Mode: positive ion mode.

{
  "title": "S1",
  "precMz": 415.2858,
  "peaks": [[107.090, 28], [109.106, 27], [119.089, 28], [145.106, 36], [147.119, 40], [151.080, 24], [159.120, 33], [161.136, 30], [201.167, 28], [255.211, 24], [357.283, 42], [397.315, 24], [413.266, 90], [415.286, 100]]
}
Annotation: Ion formula probably C24H40NaO4+. Much of the strong signal is not assigned to this ion. Retention time: 6.3 min.

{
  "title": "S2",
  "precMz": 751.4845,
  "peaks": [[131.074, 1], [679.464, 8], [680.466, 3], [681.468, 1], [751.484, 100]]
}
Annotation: Ion formula probably C36H72NaO14+. Another ion of the same compound would help confirm this. Retention time: 6.4 min.

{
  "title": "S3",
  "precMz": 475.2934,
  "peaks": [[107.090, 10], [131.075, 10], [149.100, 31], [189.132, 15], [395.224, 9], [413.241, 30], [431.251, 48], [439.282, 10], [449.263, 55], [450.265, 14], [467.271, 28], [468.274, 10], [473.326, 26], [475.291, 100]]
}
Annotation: No confident formula. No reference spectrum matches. Retention time: 6.4 min.

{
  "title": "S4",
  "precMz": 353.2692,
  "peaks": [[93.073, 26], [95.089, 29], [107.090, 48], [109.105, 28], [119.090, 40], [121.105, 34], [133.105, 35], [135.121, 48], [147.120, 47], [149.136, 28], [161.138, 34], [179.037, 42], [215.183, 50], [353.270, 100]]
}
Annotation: Ion formula probably C21H37O4+. Much of the strong signal is not assigned to this ion. Retention time: 6.4 min.

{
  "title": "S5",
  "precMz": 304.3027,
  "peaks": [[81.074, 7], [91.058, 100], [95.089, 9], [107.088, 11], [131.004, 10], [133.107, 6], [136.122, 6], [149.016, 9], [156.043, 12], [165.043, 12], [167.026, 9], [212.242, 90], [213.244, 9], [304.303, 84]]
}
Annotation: Ion formula C21H38N+; adduct and structure open. This scan alone may not settle the call. Much of the strong signal is not assigned to this ion. Retention time: 6.5 min.

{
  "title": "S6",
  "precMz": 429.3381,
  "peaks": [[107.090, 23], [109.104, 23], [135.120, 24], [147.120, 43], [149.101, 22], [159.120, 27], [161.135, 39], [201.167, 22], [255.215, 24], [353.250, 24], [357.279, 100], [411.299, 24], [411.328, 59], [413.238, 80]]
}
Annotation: Ion formula C28H45O3+; adduct and structure open. Much of the strong signal is not assigned to this ion. Retention time: 6.5 min.

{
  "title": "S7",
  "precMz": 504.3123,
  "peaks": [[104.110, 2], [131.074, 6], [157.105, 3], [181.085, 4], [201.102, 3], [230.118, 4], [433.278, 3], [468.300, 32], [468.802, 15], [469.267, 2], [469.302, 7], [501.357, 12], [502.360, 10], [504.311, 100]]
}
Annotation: Ion formula probably C25H47NO7P+. Possibly formed in the source. Retention time: 6.6 min.

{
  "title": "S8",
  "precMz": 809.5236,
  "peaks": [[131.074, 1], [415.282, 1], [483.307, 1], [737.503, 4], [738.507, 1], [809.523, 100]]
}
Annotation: Ion C39H78NaO15+, likely [M+Na]+ of C39H78O15; structure open. Another ion of the same compound would help confirm this. Retention time: 6.6 min.

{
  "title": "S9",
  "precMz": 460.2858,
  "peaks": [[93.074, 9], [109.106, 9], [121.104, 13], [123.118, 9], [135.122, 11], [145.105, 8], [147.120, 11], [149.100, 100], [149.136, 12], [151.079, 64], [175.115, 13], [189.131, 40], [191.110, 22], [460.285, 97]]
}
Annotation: Ion formula probably C21H44NNaO6P+. Another ion of the same compound would help confirm this. Much of the strong signal is not assigned to this ion. Retention time: 6.7 min.

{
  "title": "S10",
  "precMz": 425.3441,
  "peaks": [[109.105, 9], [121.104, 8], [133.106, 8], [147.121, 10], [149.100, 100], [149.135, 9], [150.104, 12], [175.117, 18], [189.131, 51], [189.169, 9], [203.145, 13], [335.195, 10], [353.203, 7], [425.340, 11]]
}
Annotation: Ion formula probably C29H45O2+. Much of the strong signal is not assigned to this ion. Retention time: 6.7 min.

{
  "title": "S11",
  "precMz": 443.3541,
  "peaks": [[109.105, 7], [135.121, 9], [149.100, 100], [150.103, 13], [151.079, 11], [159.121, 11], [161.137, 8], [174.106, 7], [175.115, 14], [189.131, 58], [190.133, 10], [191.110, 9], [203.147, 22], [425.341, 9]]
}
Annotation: Ion formula C29H47O3+; adduct and structure open. This scan alone may not settle the call. Much of the strong signal is not assigned to this ion. Retention time: 6.7 min.

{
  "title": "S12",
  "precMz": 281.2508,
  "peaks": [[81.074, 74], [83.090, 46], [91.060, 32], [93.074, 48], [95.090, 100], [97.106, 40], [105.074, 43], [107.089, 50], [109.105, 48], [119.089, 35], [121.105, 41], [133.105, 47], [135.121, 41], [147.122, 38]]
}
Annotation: Ion formula C18H33O2+; adduct and structure open. This scan alone may not settle the call. Much of the strong signal is not assigned to this ion. Retention time: 6.8 min.

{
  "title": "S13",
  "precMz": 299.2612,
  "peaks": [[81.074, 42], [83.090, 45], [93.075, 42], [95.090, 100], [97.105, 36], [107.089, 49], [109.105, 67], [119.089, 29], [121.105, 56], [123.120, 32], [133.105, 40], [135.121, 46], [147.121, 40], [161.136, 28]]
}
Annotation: Ion formula C18H35O3+; adduct and structure open. This scan alone may not settle the call. Much of the strong signal is not assigned to this ion. Retention time: 6.8 min.

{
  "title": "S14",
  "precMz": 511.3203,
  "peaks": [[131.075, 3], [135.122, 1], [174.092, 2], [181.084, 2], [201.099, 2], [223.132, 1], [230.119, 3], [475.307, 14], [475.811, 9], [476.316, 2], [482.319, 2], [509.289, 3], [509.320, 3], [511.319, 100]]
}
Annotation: Ion formula C26H49NaO6P+; adduct and structure open. Another ion of the same compound would help confirm this. Retention time: 6.8 min.

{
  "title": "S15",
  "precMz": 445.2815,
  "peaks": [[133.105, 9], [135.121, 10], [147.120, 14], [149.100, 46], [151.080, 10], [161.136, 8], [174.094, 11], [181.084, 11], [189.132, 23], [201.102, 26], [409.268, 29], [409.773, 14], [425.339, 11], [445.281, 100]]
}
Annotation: No confident formula. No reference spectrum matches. Retention time: 6.9 min.

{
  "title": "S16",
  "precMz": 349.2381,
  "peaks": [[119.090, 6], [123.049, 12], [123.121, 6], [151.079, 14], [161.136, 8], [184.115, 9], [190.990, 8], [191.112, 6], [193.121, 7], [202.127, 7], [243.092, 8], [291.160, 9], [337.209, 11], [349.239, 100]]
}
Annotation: Ion formula C21H33O4+; adduct and structure open. This scan alone may not settle the call. Retention time: 6.9 min.

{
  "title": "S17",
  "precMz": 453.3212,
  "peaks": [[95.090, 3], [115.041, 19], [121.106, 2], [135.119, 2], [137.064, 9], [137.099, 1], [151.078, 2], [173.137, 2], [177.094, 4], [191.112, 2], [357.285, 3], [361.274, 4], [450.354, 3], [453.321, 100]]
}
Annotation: Ion formula C24H46NaO6+; adduct and structure open. This scan alone may not settle the call. Retention time: 6.9 min.

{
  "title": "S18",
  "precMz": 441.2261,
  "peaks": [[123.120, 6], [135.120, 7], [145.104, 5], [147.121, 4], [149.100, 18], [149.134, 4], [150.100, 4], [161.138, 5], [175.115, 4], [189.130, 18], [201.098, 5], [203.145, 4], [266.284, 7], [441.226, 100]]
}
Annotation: Ion formula C24H34NaO6+; adduct and structure open. This scan alone may not settle the call. Retention time: 7.0 min.

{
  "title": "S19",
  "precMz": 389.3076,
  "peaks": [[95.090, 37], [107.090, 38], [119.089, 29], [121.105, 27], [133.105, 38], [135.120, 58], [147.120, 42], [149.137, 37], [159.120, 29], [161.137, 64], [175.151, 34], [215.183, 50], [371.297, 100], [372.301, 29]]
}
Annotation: Ion formula C25H41O3+; adduct and structure open. This scan alone may not settle the call. Much of the strong signal is not assigned to this ion. Retention time: 7.0 min.

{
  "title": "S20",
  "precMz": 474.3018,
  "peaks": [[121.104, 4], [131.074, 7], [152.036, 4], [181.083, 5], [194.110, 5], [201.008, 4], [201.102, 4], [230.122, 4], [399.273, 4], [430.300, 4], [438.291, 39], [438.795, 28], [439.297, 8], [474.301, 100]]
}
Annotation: Losses from the precursor: C2H5NO2 to 399.273. No confident formula. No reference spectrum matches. Retention time: 7.1 min.

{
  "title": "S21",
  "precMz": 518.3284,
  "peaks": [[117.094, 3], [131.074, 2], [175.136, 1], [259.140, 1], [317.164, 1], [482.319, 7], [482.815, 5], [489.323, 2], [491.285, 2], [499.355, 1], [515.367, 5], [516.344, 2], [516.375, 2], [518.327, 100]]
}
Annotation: Ion formula probably C26H49NO7P+. This scan alone may not settle the call. Retention time: 7.1 min.

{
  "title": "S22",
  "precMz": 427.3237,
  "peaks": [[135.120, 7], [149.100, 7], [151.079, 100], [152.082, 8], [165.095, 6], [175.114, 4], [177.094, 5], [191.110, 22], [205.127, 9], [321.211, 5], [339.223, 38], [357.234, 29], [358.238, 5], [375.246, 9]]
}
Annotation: Ion C28H43O3+, likely [M+H]+ of C28H42O3; structure open. Much of the strong signal is not assigned to this ion. Retention time: 7.2 min.

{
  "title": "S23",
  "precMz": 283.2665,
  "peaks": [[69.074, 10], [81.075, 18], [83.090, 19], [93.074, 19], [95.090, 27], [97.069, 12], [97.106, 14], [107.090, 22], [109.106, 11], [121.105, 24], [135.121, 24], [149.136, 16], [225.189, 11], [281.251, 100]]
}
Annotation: Ion formula probably C18H35O2+. Much of the strong signal is not assigned to this ion. Retention time: 7.3 min.

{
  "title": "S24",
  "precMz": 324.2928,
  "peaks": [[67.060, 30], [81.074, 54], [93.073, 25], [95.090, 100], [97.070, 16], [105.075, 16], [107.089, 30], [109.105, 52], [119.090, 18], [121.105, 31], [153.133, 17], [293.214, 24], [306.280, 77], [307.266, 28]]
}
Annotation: Ion formula C20H38NO2+; adduct and structure open. This scan alone may not settle the call. Much of the strong signal is not assigned to this ion. Retention time: 7.3 min.

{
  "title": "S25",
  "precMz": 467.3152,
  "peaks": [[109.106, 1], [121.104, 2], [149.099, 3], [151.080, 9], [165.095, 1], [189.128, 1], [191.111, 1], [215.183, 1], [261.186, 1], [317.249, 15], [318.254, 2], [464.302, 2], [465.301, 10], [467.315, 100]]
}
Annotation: Ion formula probably C28H44NaO4+. This scan alone may not settle the call. Retention time: 7.3 min.

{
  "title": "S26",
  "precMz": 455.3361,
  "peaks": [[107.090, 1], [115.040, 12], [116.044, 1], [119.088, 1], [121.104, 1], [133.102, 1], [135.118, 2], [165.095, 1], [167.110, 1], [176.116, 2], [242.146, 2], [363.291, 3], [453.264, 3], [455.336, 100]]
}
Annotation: Ion formula probably C24H48NaO6+. This scan alone may not settle the call. Retention time: 7.3 min.
Peaks: m/z 115.040 C5H7O3+; m/z 133.102 C10H13+; m/z 135.118 C10H15+; m/z 455.336 C24H48NaO6+ (precursor)

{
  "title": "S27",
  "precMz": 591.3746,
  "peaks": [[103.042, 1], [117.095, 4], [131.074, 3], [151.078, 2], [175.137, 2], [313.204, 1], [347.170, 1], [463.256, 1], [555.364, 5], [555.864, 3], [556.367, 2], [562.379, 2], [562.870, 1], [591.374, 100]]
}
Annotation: Ion formula probably C30H56O9P+. Another ion of the same compound would help confirm this. Retention time: 7.3 min.

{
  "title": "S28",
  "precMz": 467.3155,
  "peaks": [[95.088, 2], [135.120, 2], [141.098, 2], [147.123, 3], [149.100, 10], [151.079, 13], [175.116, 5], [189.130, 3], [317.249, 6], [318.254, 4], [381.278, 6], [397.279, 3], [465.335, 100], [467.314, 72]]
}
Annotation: Ion formula probably C28H44NaO4+. This scan alone may not settle the call. Much of the strong signal is not assigned to this ion. Retention time: 7.3 min.

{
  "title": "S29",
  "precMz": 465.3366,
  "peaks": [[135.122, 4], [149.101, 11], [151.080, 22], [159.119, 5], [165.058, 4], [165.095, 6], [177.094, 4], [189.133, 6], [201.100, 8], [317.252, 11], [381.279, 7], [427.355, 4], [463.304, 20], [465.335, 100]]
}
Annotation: Ion formula C29H46NaO3+; adduct and structure open. Another ion of the same compound would help confirm this. Retention time: 7.4 min.

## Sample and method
Organism or sample type: Mus musculus
MS platform: impact
Preparation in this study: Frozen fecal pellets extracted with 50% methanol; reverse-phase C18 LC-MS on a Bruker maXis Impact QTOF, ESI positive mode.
Time: day 35 post-infection
Treatment: Trypanosoma cruzi infection (CL+Luc)
Extract: 50% methanol
Material: feces
Latitude and longitude as deposited: 32.84 N, 117.26 W
Method: LC-MS C18 positive ESI, maXis Impact
Health: Chagas disease (infected)
Infection phase: post
